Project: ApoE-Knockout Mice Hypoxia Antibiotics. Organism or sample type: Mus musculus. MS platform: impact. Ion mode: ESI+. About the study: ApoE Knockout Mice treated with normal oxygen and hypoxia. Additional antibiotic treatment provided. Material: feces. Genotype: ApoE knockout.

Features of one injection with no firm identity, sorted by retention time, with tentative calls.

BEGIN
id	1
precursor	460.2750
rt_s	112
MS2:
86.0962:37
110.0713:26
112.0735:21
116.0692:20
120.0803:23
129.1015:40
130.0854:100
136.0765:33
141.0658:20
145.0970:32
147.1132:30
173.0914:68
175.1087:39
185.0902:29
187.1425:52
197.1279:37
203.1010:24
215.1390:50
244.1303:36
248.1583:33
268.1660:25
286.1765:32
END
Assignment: Small ions: 120.0803 C8H10N+, 116.0692 C5H10NO2+, 86.0962 C5H12N+. Often a marker: 120.0803 (phenylalanine immonium), 86.0962 (leucine or isoleucine immonium); isomers are possible. No confident formula. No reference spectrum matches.

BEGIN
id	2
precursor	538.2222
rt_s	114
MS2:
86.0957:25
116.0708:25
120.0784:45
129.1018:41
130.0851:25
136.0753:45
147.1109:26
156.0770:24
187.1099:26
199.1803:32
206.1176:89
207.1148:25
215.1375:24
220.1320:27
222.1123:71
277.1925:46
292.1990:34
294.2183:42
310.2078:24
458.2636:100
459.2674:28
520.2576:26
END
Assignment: Likely formula C25H35N3O8S ([M+H]+, ion C25H36N3O8S+). This scan alone may not settle the call. Confidence 0.78.
Peaks:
  m/z 86.0957 C5H12N+
  m/z 116.0708 C5H10NO2+
  m/z 129.1018 C6H13N2O+
  m/z 130.0851 C6H12NO2+
  m/z 136.0753 C8H10NO+
  m/z 187.1099 C13H15O+
  m/z 199.1803 C11H23N2O+
  m/z 206.1176 C12H16NO2+
  m/z 215.1375 C10H19N2O3+
  m/z 220.1320 C13H18NO2+
  m/z 222.1123 C12H16NO3+
  m/z 292.1990 C16H26N3O2+
  m/z 458.2636 C25H36N3O5+ (SO3 lost)

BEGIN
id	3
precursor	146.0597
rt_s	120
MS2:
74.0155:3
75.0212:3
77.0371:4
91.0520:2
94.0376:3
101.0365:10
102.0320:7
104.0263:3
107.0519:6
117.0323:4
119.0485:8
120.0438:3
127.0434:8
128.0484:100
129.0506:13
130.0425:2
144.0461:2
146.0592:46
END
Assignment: The ion is C9H8NO+. This scan alone may not settle the call. Confidence 0.98.
Peaks:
  m/z 117.0323 C8H5O+ (CH3N lost)
  m/z 119.0485 C8H7O+ (HCN lost)
  m/z 128.0484 C9H6N+ (H2O lost)
  m/z 146.0592 precursor

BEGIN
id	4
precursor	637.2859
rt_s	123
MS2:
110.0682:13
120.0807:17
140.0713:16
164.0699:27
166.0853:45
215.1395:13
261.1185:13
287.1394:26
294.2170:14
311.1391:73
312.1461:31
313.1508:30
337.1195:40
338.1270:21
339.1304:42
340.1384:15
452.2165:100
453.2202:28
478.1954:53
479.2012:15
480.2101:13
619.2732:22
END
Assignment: Likely formula C33H40N4O9 ([M+H]+, ion C33H41N4O9+). Confidence 0.90.
Peaks:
  m/z 120.0807 C8H10N+
  m/z 164.0699 C9H10NO2+
  m/z 166.0853 C9H12NO2+
  m/z 215.1395 C13H17N3+•
  m/z 261.1185 C9H17N4O5+
  m/z 287.1394 C19H17N3+•
  m/z 294.2170 C16H28N3O2+
  m/z 311.1391 C18H19N2O3+
  m/z 312.1461 C21H18N3+
  m/z 337.1195 C24H17O2+
  m/z 338.1270 C22H16N3O+
  m/z 339.1304 C19H19N2O4+
  m/z 340.1384 C16H22NO7+
  m/z 452.2165 C25H30N3O5+
  m/z 478.1954 C26H28N3O6+
  m/z 480.2101 C26H30N3O6+
  m/z 619.2732 C33H39N4O8+ (H2O lost)
Possible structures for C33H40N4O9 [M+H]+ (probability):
  CC1=C(CCC(=O)O)C(=Cc2[nH]c(CC3NC(=O)C(C(O)CO)=C3C)c(C)c2CCC(=O)O)N=C1C=C1NC(=O)C(C)=C1CCO (in silico) (6%)
  Cc1c(C=O)[nH]c(Cc2[nH]c3c(c2C)C(=O)C(C(=O)O)C3c2[nH]c(CC3NC(=O)C(CO)C3C)c(C)c2CCC(=O)O)c1CCO (in silico) (4%)
  not listed (90%)

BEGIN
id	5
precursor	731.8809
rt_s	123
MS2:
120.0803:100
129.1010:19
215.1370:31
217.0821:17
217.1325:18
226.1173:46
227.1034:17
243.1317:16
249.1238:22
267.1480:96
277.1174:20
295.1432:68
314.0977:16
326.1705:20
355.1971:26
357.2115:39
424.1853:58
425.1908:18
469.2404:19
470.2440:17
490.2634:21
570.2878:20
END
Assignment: Small ions: 120.0803 C8H10N+. Often a marker: 120.0803 (phenylalanine immonium); isomers are possible. No confident formula. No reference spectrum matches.

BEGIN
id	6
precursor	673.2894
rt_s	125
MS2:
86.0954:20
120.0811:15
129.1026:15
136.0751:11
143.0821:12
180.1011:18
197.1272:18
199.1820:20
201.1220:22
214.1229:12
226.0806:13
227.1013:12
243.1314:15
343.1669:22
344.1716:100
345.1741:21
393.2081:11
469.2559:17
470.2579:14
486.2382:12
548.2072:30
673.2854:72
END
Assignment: Small ions: 120.0811 C8H10N+, 86.0954 C5H12N+. Often a marker: 86.0954 (leucine or isoleucine immonium); isomers are possible. No confident formula. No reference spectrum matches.

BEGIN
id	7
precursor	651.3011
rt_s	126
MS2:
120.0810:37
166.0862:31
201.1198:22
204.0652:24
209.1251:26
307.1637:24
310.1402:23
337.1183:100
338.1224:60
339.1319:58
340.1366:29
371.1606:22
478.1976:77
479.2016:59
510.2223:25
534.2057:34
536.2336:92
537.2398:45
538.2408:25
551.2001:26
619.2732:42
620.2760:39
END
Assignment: Neutral losses: CH4O to 619.2732. Small ions: 166.0862 C9H12NO2+, 120.0810 C8H10N+. Often a marker: 120.0810 (phenylalanine immonium); isomers are possible. No confident formula. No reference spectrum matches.

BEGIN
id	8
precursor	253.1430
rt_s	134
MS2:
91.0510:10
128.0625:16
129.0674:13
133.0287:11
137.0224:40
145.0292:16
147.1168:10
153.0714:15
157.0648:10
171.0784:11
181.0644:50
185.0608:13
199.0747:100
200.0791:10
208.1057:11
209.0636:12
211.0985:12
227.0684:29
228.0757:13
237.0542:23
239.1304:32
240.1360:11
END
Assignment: Small ions: 147.1168 C11H15+. No confident formula. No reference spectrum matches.

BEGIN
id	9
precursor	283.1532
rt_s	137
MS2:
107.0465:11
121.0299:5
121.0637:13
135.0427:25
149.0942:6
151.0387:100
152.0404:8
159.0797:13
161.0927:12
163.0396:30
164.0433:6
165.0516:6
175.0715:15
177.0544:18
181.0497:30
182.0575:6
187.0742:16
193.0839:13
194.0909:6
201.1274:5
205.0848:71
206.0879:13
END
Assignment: Likely formula C15H22O5 ([M+H]+, ion C15H23O5+). Confidence 0.89.
Peaks:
  m/z 121.0637 C8H9O+
  m/z 135.0427 C8H7O2+
  m/z 151.0387 C8H7O3+
  m/z 181.0497 C9H9O4+
  m/z 187.0742 C12H11O2+ (C3H12O3 lost)
  m/z 193.0839 C11H13O3+ (C4H10O2 lost)
  m/z 201.1274 C14H17O+ (CH6O4 lost)
  m/z 205.0848 C12H13O3+ (C3H10O2 lost)

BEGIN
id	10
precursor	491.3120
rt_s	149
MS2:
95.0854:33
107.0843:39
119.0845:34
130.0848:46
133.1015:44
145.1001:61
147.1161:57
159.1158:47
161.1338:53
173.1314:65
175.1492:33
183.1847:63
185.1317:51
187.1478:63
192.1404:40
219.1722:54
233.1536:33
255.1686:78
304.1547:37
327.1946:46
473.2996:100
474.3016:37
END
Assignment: Tentative composition C27H43N2O6+. This scan alone may not settle the call. Confidence 0.84.
Peaks:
  m/z 95.0854 C7H11+
  m/z 107.0843 C8H11+
  m/z 119.0845 C9H11+
  m/z 130.0848 C6H12NO2+
  m/z 133.1015 C10H13+
  m/z 145.1001 C11H13+
  m/z 147.1161 C11H15+
  m/z 159.1158 C12H15+
  m/z 173.1314 C13H17+
  m/z 183.1847 C11H23N2+
  m/z 185.1317 C14H17+
  m/z 187.1478 C14H19+
  m/z 219.1722 C15H23O+
  m/z 233.1536 C15H21O2+
  m/z 255.1686 C13H23N2O3+
  m/z 327.1946 C21H27O3+
  m/z 473.2996 C27H41N2O5+ (H2O lost)

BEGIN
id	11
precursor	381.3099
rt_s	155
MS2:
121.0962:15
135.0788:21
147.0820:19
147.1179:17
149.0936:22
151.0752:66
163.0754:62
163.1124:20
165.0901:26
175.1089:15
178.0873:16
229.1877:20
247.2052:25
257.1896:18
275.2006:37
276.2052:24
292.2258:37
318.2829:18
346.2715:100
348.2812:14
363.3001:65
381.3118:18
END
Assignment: Tentative composition C22H41N2O3+. Confidence 0.55.
Peaks:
  m/z 121.0962 C4H13N2O2+
  m/z 135.0788 C9H11O+
  m/z 151.0752 C9H11O2+
  m/z 163.0754 C10H11O2+
  m/z 165.0901 C10H13O2+
  m/z 247.2052 C17H27O+
  m/z 276.2052 C18H28O2+•
  m/z 292.2258 C18H30NO2+ (C4H11NO lost)
  m/z 346.2715 C22H36NO2+ (H2O + NH3 lost)
  m/z 363.3001 C22H39N2O2+ (H2O lost)
  m/z 381.3118 precursor

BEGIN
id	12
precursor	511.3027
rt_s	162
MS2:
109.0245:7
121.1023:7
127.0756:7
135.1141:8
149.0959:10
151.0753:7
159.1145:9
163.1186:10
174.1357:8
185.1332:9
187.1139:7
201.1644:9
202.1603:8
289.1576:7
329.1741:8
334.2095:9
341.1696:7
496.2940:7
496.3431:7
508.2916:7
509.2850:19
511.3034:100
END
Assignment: The ion is C29H44NaO6+. Another ion of the same compound would help confirm this.

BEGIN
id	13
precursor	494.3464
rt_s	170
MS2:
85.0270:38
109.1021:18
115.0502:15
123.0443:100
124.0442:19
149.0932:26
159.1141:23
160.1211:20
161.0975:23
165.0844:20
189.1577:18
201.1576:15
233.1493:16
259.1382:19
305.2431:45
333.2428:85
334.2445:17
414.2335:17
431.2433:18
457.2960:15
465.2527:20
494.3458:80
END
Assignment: Tentative composition C28H48NO6+. This scan alone may not settle the call.

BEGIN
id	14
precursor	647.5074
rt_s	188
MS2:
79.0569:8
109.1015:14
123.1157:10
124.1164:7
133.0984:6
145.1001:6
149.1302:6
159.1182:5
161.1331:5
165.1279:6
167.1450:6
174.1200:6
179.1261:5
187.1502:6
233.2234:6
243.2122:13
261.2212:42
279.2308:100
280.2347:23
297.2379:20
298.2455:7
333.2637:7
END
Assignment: Tentative composition C36H71O9+. This scan alone may not settle the call. Confidence 0.78.
Peaks:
  m/z 109.1015 C8H13+
  m/z 123.1157 C9H15+
  m/z 145.1001 C11H13+
  m/z 179.1261 C8H19O4+
  m/z 261.2212 C18H29O+
  m/z 279.2308 C18H31O2+
  m/z 333.2637 C18H37O5+
Possible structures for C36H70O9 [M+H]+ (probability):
  O=C(O)CCCCCCCC(O)C(O)CCCCCCCCOC(=O)CCCCCCCC(O)C(O)CCCCCCCCO (10%)
  1-(O-glucopyranosyl)-27-keto-(1,3R,29R)-triacontanetriol, CC(O)CC(=O)CCCCCCCCCCCCCCCCCCCCCCCC(O)CCOC1OC(CO)C(O)C(O)C1O (3%)
  not listed (87%)

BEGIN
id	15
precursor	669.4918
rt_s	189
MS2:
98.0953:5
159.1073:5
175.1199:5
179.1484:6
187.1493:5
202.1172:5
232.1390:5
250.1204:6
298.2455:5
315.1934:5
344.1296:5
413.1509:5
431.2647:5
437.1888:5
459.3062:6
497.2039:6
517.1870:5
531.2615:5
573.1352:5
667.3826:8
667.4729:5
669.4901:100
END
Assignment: Tentative composition C36H70NaO9+. Another ion of the same compound would help confirm this.

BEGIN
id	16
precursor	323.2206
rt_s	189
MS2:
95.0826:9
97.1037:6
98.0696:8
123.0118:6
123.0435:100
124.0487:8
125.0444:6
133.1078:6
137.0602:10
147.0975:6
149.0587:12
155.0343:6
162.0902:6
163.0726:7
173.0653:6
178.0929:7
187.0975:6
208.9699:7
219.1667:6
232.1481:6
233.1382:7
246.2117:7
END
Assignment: Tentative composition C19H31O4+. Confidence 0.83.
Peaks:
  m/z 123.0435 C7H7O2+
  m/z 149.0587 C9H9O2+

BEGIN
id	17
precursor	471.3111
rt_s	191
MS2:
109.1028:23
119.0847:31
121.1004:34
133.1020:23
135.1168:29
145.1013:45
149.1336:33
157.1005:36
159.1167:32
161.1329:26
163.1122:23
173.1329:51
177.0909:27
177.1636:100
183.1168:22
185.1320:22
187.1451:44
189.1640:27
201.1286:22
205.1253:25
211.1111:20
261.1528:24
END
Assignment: Small ions: 159.1167 C12H15+, 157.1005 C12H13+, 145.1013 C11H13+, 135.1168 C10H15+, 121.1004 C9H13+, 119.0847 C9H11+. No confident formula. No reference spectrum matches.

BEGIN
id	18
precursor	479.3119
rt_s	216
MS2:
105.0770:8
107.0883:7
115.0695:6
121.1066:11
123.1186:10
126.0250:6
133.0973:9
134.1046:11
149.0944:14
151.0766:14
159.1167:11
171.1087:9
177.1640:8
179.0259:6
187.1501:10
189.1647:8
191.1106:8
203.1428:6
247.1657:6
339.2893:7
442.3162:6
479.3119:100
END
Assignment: The ion is C29H44NaO4+. Another ion of the same compound would help confirm this.

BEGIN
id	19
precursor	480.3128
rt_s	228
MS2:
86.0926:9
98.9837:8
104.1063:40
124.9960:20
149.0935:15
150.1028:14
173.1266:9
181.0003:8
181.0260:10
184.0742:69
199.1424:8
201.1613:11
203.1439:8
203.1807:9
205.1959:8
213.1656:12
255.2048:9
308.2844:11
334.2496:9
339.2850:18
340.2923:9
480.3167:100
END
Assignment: Small ions: 104.1063 C5H14NO+. Often a marker: 104.1063 (choline); isomers are possible. No confident formula. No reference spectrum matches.

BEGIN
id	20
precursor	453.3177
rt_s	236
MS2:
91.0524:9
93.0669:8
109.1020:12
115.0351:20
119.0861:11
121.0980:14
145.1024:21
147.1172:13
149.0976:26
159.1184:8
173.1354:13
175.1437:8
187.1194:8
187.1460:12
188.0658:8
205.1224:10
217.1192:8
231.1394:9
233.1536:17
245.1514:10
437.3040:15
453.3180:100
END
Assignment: No confident formula. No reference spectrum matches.

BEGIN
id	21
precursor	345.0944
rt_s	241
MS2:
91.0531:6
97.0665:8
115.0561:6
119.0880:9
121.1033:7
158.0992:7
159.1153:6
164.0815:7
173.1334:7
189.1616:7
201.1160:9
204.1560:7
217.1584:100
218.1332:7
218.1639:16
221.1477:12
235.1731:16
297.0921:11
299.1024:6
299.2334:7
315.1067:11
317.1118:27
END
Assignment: Small ions: 159.1153 C12H15+, 91.0531 C7H7+. No confident formula. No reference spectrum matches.

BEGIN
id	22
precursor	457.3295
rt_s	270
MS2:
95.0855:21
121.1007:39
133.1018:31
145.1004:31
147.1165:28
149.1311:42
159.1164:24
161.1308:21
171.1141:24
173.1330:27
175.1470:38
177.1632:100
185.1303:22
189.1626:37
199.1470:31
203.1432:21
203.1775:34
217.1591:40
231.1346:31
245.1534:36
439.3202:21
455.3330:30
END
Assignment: Likely formula C29H44O4 ([M+H]+, ion C29H45O4+). Confidence 0.79.
Peaks:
  m/z 95.0855 C7H11+
  m/z 121.1007 C9H13+
  m/z 145.1004 C11H13+
  m/z 147.1165 C11H15+
  m/z 149.1311 C11H17+
  m/z 159.1164 C12H15+
  m/z 161.1308 C12H17+
  m/z 175.1470 C13H19+
  m/z 177.1632 C13H21+
  m/z 185.1303 C14H17+
  m/z 189.1626 C14H21+
  m/z 199.1470 C15H19+
  m/z 203.1432 C14H19O+
  m/z 203.1775 C15H23+
  m/z 245.1534 C16H21O2+
  m/z 439.3202 C29H43O3+ (H2O lost)
